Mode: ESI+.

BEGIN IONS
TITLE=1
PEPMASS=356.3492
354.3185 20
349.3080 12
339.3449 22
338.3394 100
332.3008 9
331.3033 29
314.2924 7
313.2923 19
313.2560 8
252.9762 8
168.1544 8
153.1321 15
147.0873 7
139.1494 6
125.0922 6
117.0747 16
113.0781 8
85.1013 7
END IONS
Neutral losses: H2O to 338.3394. Fragments with one fitting formula: 85.1013 C6H13+. Observed at 7.1 min.

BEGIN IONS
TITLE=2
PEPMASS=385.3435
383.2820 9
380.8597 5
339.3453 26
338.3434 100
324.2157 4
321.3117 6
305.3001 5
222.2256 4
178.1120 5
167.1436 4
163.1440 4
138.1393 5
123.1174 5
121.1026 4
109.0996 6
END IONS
Ion formula probably C27H45O+. A better scan would help confirm this. Much of the strong signal is not assigned to this ion. Observed at 7.8 min.

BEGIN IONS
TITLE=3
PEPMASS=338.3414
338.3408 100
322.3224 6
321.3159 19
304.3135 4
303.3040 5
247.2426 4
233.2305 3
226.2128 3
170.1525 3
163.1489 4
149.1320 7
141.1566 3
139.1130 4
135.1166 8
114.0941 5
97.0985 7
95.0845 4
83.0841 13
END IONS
The ion is C22H44NO+. A better scan would help confirm this. Observed at 8.4 min.

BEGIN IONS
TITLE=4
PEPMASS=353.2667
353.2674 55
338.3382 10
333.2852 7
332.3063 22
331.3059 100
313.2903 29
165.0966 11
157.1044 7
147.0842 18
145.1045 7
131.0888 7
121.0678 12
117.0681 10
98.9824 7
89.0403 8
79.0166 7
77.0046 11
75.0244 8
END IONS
Ion formula probably C19H38NaO4+. This ion alone may not settle the call. Much of the strong signal is not assigned to this ion. Observed at 7.2 min.

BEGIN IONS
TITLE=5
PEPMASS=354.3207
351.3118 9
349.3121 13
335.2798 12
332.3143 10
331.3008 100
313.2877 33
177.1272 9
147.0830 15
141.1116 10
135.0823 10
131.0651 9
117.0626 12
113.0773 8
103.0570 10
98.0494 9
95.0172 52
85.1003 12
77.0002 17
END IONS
Fragments with one fitting formula: 85.1003 C6H13+. Observed at 6.8 min.

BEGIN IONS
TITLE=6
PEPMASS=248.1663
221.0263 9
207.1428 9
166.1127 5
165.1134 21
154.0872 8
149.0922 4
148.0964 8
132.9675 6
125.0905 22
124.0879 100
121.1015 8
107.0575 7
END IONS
Fragments with one fitting formula: 121.1015 C9H13+. Observed at 7.3 min.

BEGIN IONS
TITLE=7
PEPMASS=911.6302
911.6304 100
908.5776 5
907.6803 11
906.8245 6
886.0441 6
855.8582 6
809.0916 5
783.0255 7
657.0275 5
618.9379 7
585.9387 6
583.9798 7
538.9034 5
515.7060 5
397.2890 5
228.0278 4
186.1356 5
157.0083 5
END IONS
Ion formula probably C45H92NaO16+. This ion alone may not settle the call. Observed at 6.4 min.

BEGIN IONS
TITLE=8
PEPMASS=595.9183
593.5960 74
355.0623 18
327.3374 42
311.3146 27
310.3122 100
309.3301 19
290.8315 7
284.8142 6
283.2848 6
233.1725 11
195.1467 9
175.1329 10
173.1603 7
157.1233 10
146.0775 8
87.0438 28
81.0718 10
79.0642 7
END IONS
Fragments with one fitting formula: 87.0438 C4H7O2+. Observed at 8.6 min.

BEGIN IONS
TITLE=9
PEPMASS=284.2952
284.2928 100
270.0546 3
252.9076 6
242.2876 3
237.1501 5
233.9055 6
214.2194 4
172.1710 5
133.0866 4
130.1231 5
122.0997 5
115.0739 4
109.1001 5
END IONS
Ion C18H38NO+, likely [M+H]+ of C18H37NO; structure open. Observed at 7.8 min.

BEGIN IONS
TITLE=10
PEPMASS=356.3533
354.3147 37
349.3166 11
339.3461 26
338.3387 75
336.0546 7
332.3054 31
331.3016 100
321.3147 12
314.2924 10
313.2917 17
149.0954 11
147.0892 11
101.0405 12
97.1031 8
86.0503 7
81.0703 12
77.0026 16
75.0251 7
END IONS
Ion formula probably C22H46NO2+. Much of the strong signal is not assigned to this ion. Observed at 7.2 min.

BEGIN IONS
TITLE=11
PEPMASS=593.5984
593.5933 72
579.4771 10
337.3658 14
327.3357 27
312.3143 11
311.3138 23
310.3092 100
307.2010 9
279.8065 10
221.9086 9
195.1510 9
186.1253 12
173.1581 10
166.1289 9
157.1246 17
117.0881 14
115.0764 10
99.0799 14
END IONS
Ion C38H77N2O2+, likely [M+H]+ of C38H76N2O2; structure open. Confidence 0.84. Observed at 8.5 min.
Fragment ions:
- 593.5933 = precursor
- 327.3357 = C20H43N2O+
- 310.3092 = C20H40NO+
- 99.0799 = C6H11O+
Ranked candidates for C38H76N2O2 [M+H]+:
- CCCCCCCCCCCCCCCCCC(=O)NCCNC(=O)CCCCCCCCCCCCCCCCC (44%)
- CC(C)CCCCCCCCCCCCCCC(=O)NCCNC(=O)CCCCCCCCCCCCCCC(C)C (6%)
- something else (50%)

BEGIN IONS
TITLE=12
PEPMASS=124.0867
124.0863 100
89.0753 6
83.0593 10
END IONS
The ion is C6H10N3+. Likely class: Diazines. A better scan would help confirm this. Confidence 0.97. Observed at 8.2 min.
Fragment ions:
- 124.0863 = precursor
- 83.0593 = C4H7N2+ (C2H3N lost)

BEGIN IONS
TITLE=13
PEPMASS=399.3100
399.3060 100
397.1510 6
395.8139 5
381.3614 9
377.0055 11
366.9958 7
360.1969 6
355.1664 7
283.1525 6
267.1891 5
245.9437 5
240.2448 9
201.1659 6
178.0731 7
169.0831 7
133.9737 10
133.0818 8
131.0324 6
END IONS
Ion formula probably C21H44NaO5+. This ion alone may not settle the call. Observed at 6.7 min.

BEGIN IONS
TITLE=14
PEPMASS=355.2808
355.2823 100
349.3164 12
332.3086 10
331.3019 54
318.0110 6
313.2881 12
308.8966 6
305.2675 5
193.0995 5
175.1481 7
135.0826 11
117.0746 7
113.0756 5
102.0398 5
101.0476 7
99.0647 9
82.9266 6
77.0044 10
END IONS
Ion formula probably C19H40NaO4+. This ion alone may not settle the call. Observed at 6.8 min.

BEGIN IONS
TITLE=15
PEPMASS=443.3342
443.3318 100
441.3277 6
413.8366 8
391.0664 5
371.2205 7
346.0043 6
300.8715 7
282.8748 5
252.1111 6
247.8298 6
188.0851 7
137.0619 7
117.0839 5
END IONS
The ion is C23H48NaO6+. This ion alone may not settle the call. Observed at 6.7 min.

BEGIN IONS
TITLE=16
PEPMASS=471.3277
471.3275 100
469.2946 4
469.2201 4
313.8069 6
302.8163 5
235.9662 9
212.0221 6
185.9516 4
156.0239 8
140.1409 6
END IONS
Ion formula probably C24H48NaO7+. This ion alone may not settle the call. Observed at 7.3 min.

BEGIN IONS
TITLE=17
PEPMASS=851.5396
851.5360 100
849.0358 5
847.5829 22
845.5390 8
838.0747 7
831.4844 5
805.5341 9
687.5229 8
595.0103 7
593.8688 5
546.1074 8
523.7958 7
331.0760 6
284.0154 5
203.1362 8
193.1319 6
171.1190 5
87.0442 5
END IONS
Neutral losses: CH2O2 to 805.5341. Fragments with one fitting formula: 87.0442 C4H7O2+. Observed at 7.0 min.

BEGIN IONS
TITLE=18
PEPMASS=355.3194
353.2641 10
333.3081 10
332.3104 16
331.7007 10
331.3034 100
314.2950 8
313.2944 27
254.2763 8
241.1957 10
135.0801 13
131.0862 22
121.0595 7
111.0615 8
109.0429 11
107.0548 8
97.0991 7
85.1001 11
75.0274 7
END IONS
Ion formula probably C22H43O3+. A better scan would help confirm this. Much of the strong signal is not assigned to this ion. Observed at 7.0 min.

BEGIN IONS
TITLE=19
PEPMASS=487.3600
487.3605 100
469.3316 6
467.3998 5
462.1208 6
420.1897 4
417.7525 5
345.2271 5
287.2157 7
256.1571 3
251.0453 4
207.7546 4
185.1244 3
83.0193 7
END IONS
Ion formula probably C25H52NaO7+. This ion alone may not settle the call. Observed at 6.8 min.

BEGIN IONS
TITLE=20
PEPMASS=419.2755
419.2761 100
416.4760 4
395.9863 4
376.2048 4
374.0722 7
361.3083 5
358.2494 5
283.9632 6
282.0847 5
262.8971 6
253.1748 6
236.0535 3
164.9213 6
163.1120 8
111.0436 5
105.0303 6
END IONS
Ion formula probably C23H40NaO5+. This ion alone may not settle the call. Observed at 6.5 min.

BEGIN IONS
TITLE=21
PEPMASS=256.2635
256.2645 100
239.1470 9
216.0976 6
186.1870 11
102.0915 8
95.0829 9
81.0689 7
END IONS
The ion is C16H34NO+. Observed at 7.1 min.

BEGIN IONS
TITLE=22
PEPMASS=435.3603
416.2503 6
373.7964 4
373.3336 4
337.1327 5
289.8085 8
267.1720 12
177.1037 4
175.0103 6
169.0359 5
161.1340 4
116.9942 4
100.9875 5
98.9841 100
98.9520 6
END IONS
[M+H]+ of C24H51O4P; a weak lead is Tris(2-ethylhexyl)phosphate, CCCCC(CC)COP(=O)(OCC(CC)CCCC)OCC(CC)CCCC or something close to it. A better scan would help confirm this. Confidence 0.51. Observed at 7.7 min.
Fragment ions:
- 267.1720 = C12H28O4P+
- 98.9841 = H4O4P+
Ranked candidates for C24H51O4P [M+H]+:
- Tris(2-ethylhexyl)phosphate, CCCCC(CC)COP(=O)(OCC(CC)CCCC)OCC(CC)CCCC (27%)
- trioctyl phosphate, CCCCCCCCOP(=O)(OCCCCCCCC)OCCCCCCCC (4%)
- didodecyl hydrogen phosphate, CCCCCCCCCCCCOP(=O)(O)OCCCCCCCCCCCC (4%)
- something else (65%)

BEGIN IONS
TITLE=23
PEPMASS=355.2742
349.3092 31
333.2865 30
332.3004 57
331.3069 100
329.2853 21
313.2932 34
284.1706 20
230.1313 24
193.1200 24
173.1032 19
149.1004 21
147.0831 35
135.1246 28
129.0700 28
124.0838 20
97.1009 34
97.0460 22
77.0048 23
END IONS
Fragments with one fitting formula: 129.0700 C10H9+, 97.1009 C7H13+. Observed at 6.7 min.

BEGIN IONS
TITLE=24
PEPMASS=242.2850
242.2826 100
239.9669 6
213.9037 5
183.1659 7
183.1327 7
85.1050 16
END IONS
Ion formula probably C16H36N+. Observed at 6.3 min.

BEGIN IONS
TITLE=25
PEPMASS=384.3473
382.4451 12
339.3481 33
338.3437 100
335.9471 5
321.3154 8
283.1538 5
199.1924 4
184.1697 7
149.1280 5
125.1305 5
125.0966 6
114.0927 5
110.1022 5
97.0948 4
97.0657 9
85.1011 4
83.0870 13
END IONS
The ion is C23H46NO3+. A better scan would help confirm this. Observed at 7.7 min.

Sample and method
Acquired on: maXis
Study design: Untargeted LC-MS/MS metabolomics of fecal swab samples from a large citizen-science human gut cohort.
Run type: blank
Dataset: AmericanGut3K dataset
Keywords: Fecal
MassIVE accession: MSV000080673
